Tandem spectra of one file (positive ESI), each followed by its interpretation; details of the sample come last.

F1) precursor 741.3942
98.058 147
155.081 259 C7H11N2O2+
183.151 405 C10H19N2O+
195.048 162
211.141 393
217.140 285 C7H17N6O2+
228.154 158 C8H18N7O+
229.156 228
230.116 999
231.123 270
245.130 231
252.137 177 C17H18NO+
269.170 150
284.146 147
302.152 293
337.225 698
358.208 239
360.185 224
365.220 459
367.214 181
397.202 147
399.198 243
410.200 143
484.287 814
512.286 544
513.299 150
724.387 158
741.393 528 C36H53N8O9+ precursor
ID: Likely formula C36H52N8O9 ([M+H]+, ion C36H53N8O9+). Retention 2.7 min.
Chance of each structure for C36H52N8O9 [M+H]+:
  CCC(C)C(NC(=O)C1CCCN1C(=O)CNC(=O)C1CCCN1C(=O)C(N)Cc1ccccc1)C(=O)N1CCCC1C(=O)NC(CC(N)=O)C(=O)O 0.31
  something else 0.69

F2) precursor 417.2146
70.066 71 C4H8N+
87.050 51
113.071 51 C5H9N2O+
114.090 60
115.038 46 C5H7O3+
116.073 46
120.075 71 C3H10N3O2+
127.087 664 C6H11N2O+
145.050 87
155.083 999 C7H11N2O2+
164.123 47
173.097 69 C12H13O+
202.113 44
206.041 47
216.124 125 C10H18NO4+
217.141 106
225.128 53 C16H17O+
227.150 47 C10H19N4O2+
229.155 94 C11H21N2O3+
244.157 62
245.149 50 C11H21N2O4+
256.144 73 C15H18N3O+
257.128 50 C15H17N2O2+
259.156 63
263.147 135
275.156 71 C19H19N2+
288.206 62 C17H26N3O+
302.140 66 C17H20NO4+
ID: Likely formula C21H28N4O5 ([M+H]+, ion C21H29N4O5+). This scan alone may not settle the call. Retention 2.5 min.
Chance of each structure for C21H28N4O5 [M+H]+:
  NCC(=O)N1CCCC1C(=O)NC(Cc1ccccc1)C(=O)N1CCCC1C(=O)O (in silico) 0.12
  something else 0.88

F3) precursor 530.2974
70.065 116 C4H8N+
86.095 68 C5H12N+
98.058 57
120.080 148 C8H10N+
127.089 209
130.059 53 C4H8N3O2+
155.085 186 C12H11+
156.090 74
165.071 57 C13H9+
199.137 107
203.096 53
217.139 160
228.130 137 C5H18N5O5+
229.156 999 C11H21N2O3+
230.139 93
231.095 61 C9H15N2O5+
232.921 61
238.114 63 C6H16N5O5+
245.129 253 C14H17N2O2+
302.153 135 C16H20N3O3+
337.208 67 C13H29N4O6+
342.071 65
354.177 63 C15H24N5O5+
373.223 67 C20H29N4O3+
383.223 145
465.211 65
493.757 67
503.749 61
ID: [M+H]+ of C27H39N5O6; a weak lead is CCC(C)C(NC(=O)C1CCCN1C(=O)CNC(=O)C1CCCN1C(=O)C(N)Cc1ccccc1)C(=O)O or something close to it. This scan alone may not settle the call. Retention 2.6 min.
Chance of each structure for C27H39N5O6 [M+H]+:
  CCC(C)C(NC(=O)C1CCCN1C(=O)CNC(=O)C1CCCN1C(=O)C(N)Cc1ccccc1)C(=O)O 0.29
  CC(C)CC(NC(=O)C1CCCN1C(=O)CNC(=O)C1CCCN1C(=O)C(N)Cc1ccccc1)C(=O)O (in silico) 0.07
  CCC(C)C(NC(=O)C1CCCN1C(=O)C(Cc1ccccc1)NC(=O)C1CCCN1C(=O)CN)C(=O)O 0.03
  something else 0.61

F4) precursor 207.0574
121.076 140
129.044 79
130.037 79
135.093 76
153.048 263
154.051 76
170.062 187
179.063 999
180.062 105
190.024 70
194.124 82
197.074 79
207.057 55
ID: Tentative composition C13H7N2O+. This scan alone may not settle the call. Retention 3.4 min.

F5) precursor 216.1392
92.050 73 C6H6N+
130.071 87
131.064 73
159.068 999
160.065 116
173.085 64
174.084 57
216.139 815 C14H18NO+ precursor
ID: [M+H]+ of C14H17NO; best candidate, uncertain: Pseudane V, CCCCCc1cc(=O)c2ccccc2[nH]1. Retention 3.3 min.
Chance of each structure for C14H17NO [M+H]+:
  Pseudane V, CCCCCc1cc(=O)c2ccccc2[nH]1 0.51
  2-isopentylquinoline-4-one, CC(C)CCc1cc(=O)c2ccccc2[nH]1 0.10
  something else 0.39

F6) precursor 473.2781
159.091 57 C10H11N2+
166.162 62
171.053 71
173.093 49 C7H13N2O3+
195.110 62
207.103 53 C12H15O3+
211.143 104 C11H19N2O2+
213.127 53 C15H17O+
215.132 48
217.134 306 C13H17N2O+
225.166 53 C17H21+
229.156 999
230.163 128 C14H20N3+
231.154 75
245.131 82 C19H17+
247.054 106
253.066 46
264.145 64
285.097 66 C14H13N4O3+
291.178 60
295.167 59
309.153 66 C14H21N4O4+
310.152 84
328.117 55 C18H18NO5+
341.093 49
360.185 73
376.221 86 C20H30N3O4+ (loss of C5H7NO)
377.236 57
ID: Likely formula C25H36N4O5 ([M+H]+, ion C25H37N4O5+). This scan alone may not settle the call. Retention 2.8 min.
Chance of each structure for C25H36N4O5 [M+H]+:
  CCC(C)C(NC(=O)C1CCCN1C(=O)C(Cc1ccccc1)NC(=O)C1CCCN1)C(=O)O (in silico) 0.17
  CC(C)CC(NC(=O)C1CCCN1C(=O)C(Cc1ccccc1)NC(=O)C1CCCN1)C(=O)O (in silico) 0.03
  something else 0.80

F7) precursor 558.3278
72.081 22
126.057 27
168.099 22
169.127 20
171.151 85 C9H19N2O+
195.113 43 C10H15N2O2+
199.142 47
202.117 20
213.119 30
229.159 50 C16H21O+
230.157 40
247.114 28
252.094 24
263.140 999 C14H19N2O3+
264.145 124
295.052 21
309.883 25
313.145 22
326.205 63
327.211 34
328.199 28
342.690 31
344.182 24
360.194 520 C19H26N3O4+
361.198 156
ID: Likely CC(C)C(N)C(=O)NC(C(=O)N1CCCC1C(=O)N1CCCC1C(=O)NC(Cc1ccccc1)C(=O)O)C(C)C or a close isomer (C29H43N5O6, [M+H]+). Likely class: Polypeptides. Retention 2.7 min.
Chance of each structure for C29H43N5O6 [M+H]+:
  CC(C)C(N)C(=O)NC(C(=O)N1CCCC1C(=O)N1CCCC1C(=O)NC(Cc1ccccc1)C(=O)O)C(C)C 0.76
  something else 0.24

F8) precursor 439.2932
70.068 185
86.098 139 C5H12N+
98.063 51
114.096 33
116.072 279 C5H10NO2+
166.069 30
167.152 54
169.133 29
182.114 34
183.150 982 C10H19N2O+
184.157 94
195.111 62
211.146 999
212.148 122
229.156 528
230.156 32
239.139 30
246.119 28
276.140 36
277.132 28
324.234 62
326.210 320
327.206 46
345.973 40
349.134 31
367.813 28
381.159 28
396.174 31
ID: Likely formula C22H38N4O5 ([M+H]+, ion C22H39N4O5+). This scan alone may not settle the call. Retention 2.8 min.

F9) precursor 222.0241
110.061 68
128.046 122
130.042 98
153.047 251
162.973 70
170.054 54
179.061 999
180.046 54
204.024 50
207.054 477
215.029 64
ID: Tentative composition C10H8NO3S+. This scan alone may not settle the call. Some main peaks are unassigned, so the spectrum may be mixed. Retention 3.4 min.

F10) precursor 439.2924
70.066 304 C4H8N+
86.098 96 C5H12N+
107.952 106
116.074 222
126.057 182 C6H8NO2+
155.073 89
155.153 89 C9H19N2+
175.078 106
183.149 953 C10H19N2O+
184.151 126
195.111 139
204.152 109
208.105 122
211.145 850 C11H19N2O2+
212.152 162
213.125 450
223.162 109
229.158 999 C16H21O+
230.164 146 C14H20N3+
231.106 112
241.164 106 C11H21N4O2+
253.130 93 C11H17N4O3+
255.180 96 C12H23N4O2+
258.110 99 C10H16N3O5+
308.187 99 C17H26NO4+
324.227 182 C17H30N3O3+
326.209 992
339.225 169 C18H31N2O4+
ID: Tentative composition C22H39N4O5+. Retention 2.4 min.

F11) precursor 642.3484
70.066 88 C4H8N+
86.101 66
102.055 77 C4H8NO2+
115.086 194 C5H11N2O+
119.100 66
143.125 88
185.111 64
198.123 490 C9H16N3O2+
211.141 64 C6H19N4O4+
213.121 101
218.088 68 C6H12N5O4+
226.119 891 C10H16N3O3+
229.127 146
230.122 64
236.140 66 C12H18N3O2+
244.141 79 C9H18N5O3+
258.114 110
311.141 64
342.227 66
355.161 635
357.170 134
375.189 121
409.155 73 C14H25N4O10+
428.175 64
454.227 101
455.214 236
472.242 999
473.241 227 C23H37O10+
ID: Likely formula C28H47N7O10 ([M+H]+, ion C28H48N7O10+). This scan alone may not settle the call. Retention 2.4 min.

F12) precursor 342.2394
70.071 88
86.099 83
94.054 78
117.077 73
126.057 45 C6H8NO2+
130.074 54
131.108 76 C7H15O2+
140.148 50
152.158 78
156.075 88 C6H10N3O2+
169.100 64 C13H13+
183.153 206
194.106 64
197.164 57 C11H21N2O+
207.076 59
211.085 149
216.069 64
226.833 64
227.131 71
229.157 999
230.156 159 C15H20NO+
244.133 78
246.139 59
252.134 76
280.105 66
294.090 76
306.102 47
339.155 92
ID: [M+H]+ of C17H31N3O4; a weak lead is diprotin A, CCC(C)C(N)C(=O)N1CCCC1C(=O)NC(C(=O)O)C(C)CC or something close to it. Retention 2.5 min.
Chance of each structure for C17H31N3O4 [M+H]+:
  diprotin A, CCC(C)C(N)C(=O)N1CCCC1C(=O)NC(C(=O)O)C(C)CC 0.22
  CCC(C)C(N)C(=O)N1CCC(C(=O)NC(C(=O)O)C(C)C)CC1 0.06
  CC(C)CC(N)C(=O)N1CCC(C(=O)NC(C(=O)O)C(C)C)CC1 0.03
  something else 0.69

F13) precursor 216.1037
111.975 91
146.057 87
155.073 133
156.067 94
159.069 294
160.073 97
162.055 61 C9H8NO2+ (loss of C4H6)
166.072 71
167.067 84
171.066 68
172.076 171 C11H10NO+ (loss of C2H4O)
174.101 65
183.094 55
184.080 194
186.057 84 C11H8NO2+ (loss of C2H6)
196.080 126
197.074 100
198.092 999 C13H12NO+ (loss of H2O)
199.094 197
ID: Tentative composition C13H14NO2+. This scan alone may not settle the call. Retention 2.9 min.

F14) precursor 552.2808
70.066 257 C4H8N+
112.110 126 C7H14N+
116.072 105 C5H10NO2+
138.066 81 C6H8N3O+
148.059 102
184.153 114 C6H19N5Na+
186.126 102
195.084 105 C6H12N4NaO2+
211.147 317
217.078 117
229.156 565
230.160 144
236.093 99
261.127 129
287.135 108
306.147 84
327.206 84
341.168 93
342.139 135
360.188 84
420.213 96
430.704 93
439.197 921
441.191 81
495.246 221 C26H36N2NaO6+ (loss of CH3N3)
507.161 102
520.278 81
552.282 999 C27H39N5NaO6+ precursor
ID: Likely formula C27H39N5O6 ([M+Na]+, ion C27H39N5NaO6+). Another ion of the same compound would help confirm this. Retention 2.9 min.

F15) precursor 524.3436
70.071 87
86.095 99 C5H12N+
116.074 258
129.102 99 C6H13N2O+
132.088 102
167.084 117 C13H11+
169.135 999 C9H17N2O+
170.134 267
171.137 111
185.161 303
186.156 93
195.110 126
197.129 615 C10H17N2O2+
198.125 228
199.079 168
213.155 225
215.135 180
229.155 264 C11H21N2O3+
233.127 141
244.162 174
266.169 90 C10H24N3O5+
284.119 96 C19H14N3+
309.154 99 C14H21N4O4+
310.211 435
312.190 426
326.198 144 C17H28NO5+
334.685 108
349.658 102
ID: Likely formula C26H45N5O6 ([M+H]+, ion C26H46N5O6+). This scan alone may not settle the call. Retention 2.7 min.
Chance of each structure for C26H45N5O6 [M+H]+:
  CC(C)CC(NC(=O)C(N)C(C)C)C(=O)N1CCCC1C(=O)NC(C(=O)N1CCCC1C(=O)O)C(C)C 0.48
  CCC(C)C(NC(=O)C(N)C(C)C)C(=O)N1CCCC1C(=O)NC(C(=O)N1CCCC1C(=O)O)C(C)C (in silico) 0.03
  something else 0.49

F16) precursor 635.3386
147.075 51
158.104 68 C5H12N5O+
171.103 70 C9H15O3+
195.113 67 C10H15N2O2+
199.110 97
208.132 51 C12H18NO2+
211.138 136 C6H19N4O4+
215.144 77 C15H19O+
217.122 383
228.111 53
229.151 57
237.140 80 C16H17N2+
244.136 159
294.187 73 C20H24NO+
296.162 111
304.197 57 C12H26N5O4+
314.174 999
315.170 223
320.177 62 C20H22N3O+
341.186 254
342.177 62
361.193 56
368.399 63
376.193 57
386.039 65
391.218 71
392.166 80 C15H26N3O9+
418.177 71 C19H24N5O6+
ID: Tentative composition C30H47N6O9+. Another ion of the same compound would help confirm this. Retention 2.4 min.

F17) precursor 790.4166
70.065 60 C4H8N+
120.084 178
155.080 99
156.083 66
217.134 127 C13H17N2O+
229.156 789 C11H21N2O3+
230.159 100
233.128 259 C13H17N2O2+
240.164 50 C7H22N5O4+
245.128 68 C14H17N2O2+
252.143 60
261.128 250
262.126 87
270.154 59
286.174 411
287.179 91
337.229 124 C22H29N2O+
383.228 999
384.238 215
385.243 64
390.165 111
399.207 81
408.193 128
530.292 146
531.302 69
562.260 121
628.344 52
790.418 312 C41H56N7O9+ precursor
ID: [M+H]+ of C41H55N7O9; a weak lead is CCC(C)C(NC(=O)C1CCCN1C(=O)CNC(=O)C1CCCN1C(=O)C(Cc1ccccc1)NC(=O)C1CCCN1C(=O)C(N)Cc1ccc(O)cc1)C(=O)O or something close to it. Retention 3.0 min.
Chance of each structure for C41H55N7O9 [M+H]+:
  CCC(C)C(NC(=O)C1CCCN1C(=O)CNC(=O)C1CCCN1C(=O)C(Cc1ccccc1)NC(=O)C1CCCN1C(=O)C(N)Cc1ccc(O)cc1)C(=O)O 0.68
  something else 0.32

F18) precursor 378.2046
70.067 204
86.097 320 C5H12N+
105.058 116
112.036 123
115.051 184 C4H7N2O2+
120.072 113
125.069 158
157.060 440 C6H9N2O3+
167.081 873 C8H11N2O2+
175.075 278 C11H11O2+
182.062 116 C12H8NO+
183.153 107
184.112 433 C13H14N+
195.078 394
203.064 281 C7H11N2O5+
210.160 123 C11H20N3O+
212.105 359
213.105 120
223.066 126
229.153 999 C11H21N2O3+
239.134 249
264.124 113 C14H18NO4+
270.146 142
288.151 123 C19H18N3+ (loss of H10O5)
298.132 194
308.163 142 C15H22N3O4+ (loss of C4H6O)
309.144 676 C15H21N2O5+ (loss of C4H7N)
326.184 242
ID: Tentative composition C19H28N3O5+. This scan alone may not settle the call. Retention 2.6 min.

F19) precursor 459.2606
70.066 128 C4H8N+
82.069 39
96.073 43
98.067 45
99.045 43 C5H7O2+
126.058 80
157.098 159 C7H13N2O2+
167.112 52 C4H15N4O3+
169.136 203
173.076 43
183.035 41
195.107 52 C5H15N4O4+
197.130 168
198.125 47
201.121 56 C9H17N2O3+
205.097 87 C11H13N2O2+
213.129 43 C15H17O+
229.157 406
230.150 40 C10H20N3O3+
242.095 40
254.142 41
263.142 999
264.149 108 C17H18N3+
349.145 49
360.194 617 C19H26N3O4+ (loss of C5H9NO)
361.196 75
362.199 44
388.120 40
ID: Likely formula C24H34N4O5 ([M+H]+, ion C24H35N4O5+). Retention 2.5 min.
Chance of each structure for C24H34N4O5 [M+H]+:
  CC(C)C(N)C(=O)N1CCCC1C(=O)N1CCCC1C(=O)NC(Cc1ccccc1)C(=O)O (in silico) 0.11
  CC(C)C(NC(=O)C1CCCN1)C(=O)N1CCCC1C(=O)NC(Cc1ccccc1)C(=O)O (in silico) 0.04
  something else 0.85

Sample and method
Organism: Pseudomonas aeruginosa
Acquired on: microTOF LC
Genotype: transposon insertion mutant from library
Extract: ethyl acetate/methanol
Strain: PA14
Project: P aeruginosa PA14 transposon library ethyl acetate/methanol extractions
Keywords: proteomics
